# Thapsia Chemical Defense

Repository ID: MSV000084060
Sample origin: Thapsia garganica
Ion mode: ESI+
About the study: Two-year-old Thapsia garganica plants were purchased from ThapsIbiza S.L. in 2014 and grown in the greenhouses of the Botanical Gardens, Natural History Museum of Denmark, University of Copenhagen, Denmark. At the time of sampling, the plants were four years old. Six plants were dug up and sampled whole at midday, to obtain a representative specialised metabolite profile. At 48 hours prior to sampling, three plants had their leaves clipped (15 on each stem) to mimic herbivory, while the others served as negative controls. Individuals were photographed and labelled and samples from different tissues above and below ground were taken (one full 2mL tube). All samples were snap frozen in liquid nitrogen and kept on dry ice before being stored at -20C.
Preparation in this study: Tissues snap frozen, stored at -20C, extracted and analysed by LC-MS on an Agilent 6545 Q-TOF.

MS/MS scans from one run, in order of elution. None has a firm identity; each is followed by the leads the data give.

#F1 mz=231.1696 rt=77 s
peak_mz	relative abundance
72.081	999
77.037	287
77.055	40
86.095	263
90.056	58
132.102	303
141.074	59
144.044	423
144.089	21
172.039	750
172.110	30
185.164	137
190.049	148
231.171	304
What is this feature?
Precursor loses CH2O2 to 185.164. Tentatively Valylleucine, CC(C)CC(NC(=O)C(N)C(C)C)C(=O)O or a related isomer (C11H22N2O3, [M+H]+). Likely class: Carboxylic acids and derivatives.
Chance of each structure for C11H22N2O3 [M+H]+: Valylleucine, CC(C)CC(NC(=O)C(N)C(C)C)C(=O)O, p=0.52; ValylIsoleucine, CCC(C)C(NC(=O)C(N)C(C)C)C(=O)O, p=0.03; 2-(2-aminopentanoylamino)-4-methylpentanoic acid, CCCC(N)C(=O)NC(CC(C)C)C(=O)O (in silico), p=0.03; something else, p=0.42

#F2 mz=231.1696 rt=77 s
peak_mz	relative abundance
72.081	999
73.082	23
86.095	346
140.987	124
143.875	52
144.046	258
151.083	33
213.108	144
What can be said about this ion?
Ion C11H23N2O3+, likely [M+H]+ of C11H22N2O3; structure open. This scan alone may not settle the call.
Chance of each structure for C11H22N2O3 [M+H]+: Valylleucine, CC(C)CC(NC(=O)C(N)C(C)C)C(=O)O, p=0.42; ValylIsoleucine, CCC(C)C(NC(=O)C(N)C(C)C)C(=O)O, p=0.03; something else, p=0.55

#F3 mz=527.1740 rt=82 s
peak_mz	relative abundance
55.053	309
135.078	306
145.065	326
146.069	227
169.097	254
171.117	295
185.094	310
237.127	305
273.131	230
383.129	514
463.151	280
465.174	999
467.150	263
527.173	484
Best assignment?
Precursor loses C2H4O2 to 467.150. Small ions: 171.117 C13H15+.

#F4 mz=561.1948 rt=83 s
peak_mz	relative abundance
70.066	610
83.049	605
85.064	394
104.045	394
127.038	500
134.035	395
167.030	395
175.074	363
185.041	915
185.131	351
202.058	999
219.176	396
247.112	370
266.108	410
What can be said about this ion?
Small ions: 83.049 C5H7O+.

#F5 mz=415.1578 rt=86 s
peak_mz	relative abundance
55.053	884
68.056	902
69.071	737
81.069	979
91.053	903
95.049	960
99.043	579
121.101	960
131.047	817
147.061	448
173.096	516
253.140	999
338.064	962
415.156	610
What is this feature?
Precursor loses C12H20O10 to 91.053. Small ions: 121.101 C9H13+, 69.071 C5H9+, 55.053 C4H7+.

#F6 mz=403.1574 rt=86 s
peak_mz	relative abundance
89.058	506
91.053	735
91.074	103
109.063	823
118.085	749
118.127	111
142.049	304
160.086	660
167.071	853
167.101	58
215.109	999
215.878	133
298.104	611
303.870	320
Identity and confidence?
Best ion formula, uncertain: C16H28NaO10+. This scan alone may not settle the call.

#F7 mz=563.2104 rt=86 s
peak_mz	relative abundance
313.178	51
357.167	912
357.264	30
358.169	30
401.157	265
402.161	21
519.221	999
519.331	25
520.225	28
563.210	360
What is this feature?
Precursor loses CO2 to 519.221, C6H10O5 to 401.157. Best ion formula, uncertain: C26H36NaO12+. This scan alone may not settle the call.

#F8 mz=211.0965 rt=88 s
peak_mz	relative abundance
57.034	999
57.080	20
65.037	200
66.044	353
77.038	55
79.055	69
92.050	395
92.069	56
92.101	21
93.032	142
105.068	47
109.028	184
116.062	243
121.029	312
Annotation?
Precursor loses C6H10O4 to 65.037. Best ion formula, uncertain: C11H15O4+.

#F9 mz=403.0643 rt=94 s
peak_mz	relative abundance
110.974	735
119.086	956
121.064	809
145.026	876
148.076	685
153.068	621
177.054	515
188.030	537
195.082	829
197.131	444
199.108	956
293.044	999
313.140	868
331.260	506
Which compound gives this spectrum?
Composition C17H16NaO10+; not identified further. This scan alone may not settle the call.

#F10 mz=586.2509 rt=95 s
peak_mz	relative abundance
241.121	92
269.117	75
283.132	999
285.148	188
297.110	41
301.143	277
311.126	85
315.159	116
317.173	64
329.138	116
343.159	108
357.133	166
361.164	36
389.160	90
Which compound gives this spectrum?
Best ion formula, uncertain: C27H40NO13+.

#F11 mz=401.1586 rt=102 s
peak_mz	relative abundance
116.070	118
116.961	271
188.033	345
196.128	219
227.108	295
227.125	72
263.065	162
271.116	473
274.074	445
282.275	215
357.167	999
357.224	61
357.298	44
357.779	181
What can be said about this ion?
Precursor loses CO2 to 357.167. Best ion formula, uncertain: C20H26NaO7+. This scan alone may not settle the call.

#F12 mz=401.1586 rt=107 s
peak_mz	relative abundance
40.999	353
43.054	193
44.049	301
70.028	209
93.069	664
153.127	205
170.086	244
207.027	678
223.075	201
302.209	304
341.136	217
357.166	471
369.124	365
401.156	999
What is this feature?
Precursor loses CO2 to 357.166, C2H4O2 to 341.136. Best ion formula, uncertain: C20H26NaO7+. This scan alone may not settle the call.

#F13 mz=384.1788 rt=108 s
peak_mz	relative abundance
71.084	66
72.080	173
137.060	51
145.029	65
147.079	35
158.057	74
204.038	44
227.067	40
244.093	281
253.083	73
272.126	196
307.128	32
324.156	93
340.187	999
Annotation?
Precursor loses CO2 to 340.187. Best ion formula, uncertain: C20H27NNaO5+. This scan alone may not settle the call.

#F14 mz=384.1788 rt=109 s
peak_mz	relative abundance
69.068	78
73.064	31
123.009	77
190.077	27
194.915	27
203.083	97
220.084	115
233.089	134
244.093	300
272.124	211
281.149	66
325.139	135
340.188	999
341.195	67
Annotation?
Precursor loses CO2 to 340.188. Best ion formula, uncertain: C20H27NNaO5+. This scan alone may not settle the call.

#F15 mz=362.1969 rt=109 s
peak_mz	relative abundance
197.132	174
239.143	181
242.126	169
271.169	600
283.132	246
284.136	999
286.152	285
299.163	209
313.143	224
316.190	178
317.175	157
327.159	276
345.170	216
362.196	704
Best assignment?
Precursor loses NH3 to 345.170, H2O + NH3 to 327.159, CH3NO to 317.175, CH2O2 to 316.190. Best ion formula, uncertain: C20H28NO5+.
